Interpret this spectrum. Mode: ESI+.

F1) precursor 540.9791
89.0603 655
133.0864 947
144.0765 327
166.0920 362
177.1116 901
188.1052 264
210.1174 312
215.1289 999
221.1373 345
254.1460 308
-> By mass alone: 144.0765 C5H10N3O2+, 133.0864 C6H13O3+, 89.0603 C4H9O2+. Commonly read as 133.0864 (polyethylene glycol unit), 89.0603 (polyethylene glycol unit), though other structures fit. No confident formula. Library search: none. It comes off at 3.8 min.

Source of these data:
Organism or sample type: Homo sapiens
Instrument: maXis impact HD
Sample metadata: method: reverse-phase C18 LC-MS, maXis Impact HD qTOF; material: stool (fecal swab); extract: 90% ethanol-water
Data set: American Gut Phase 1 - Metabolomics
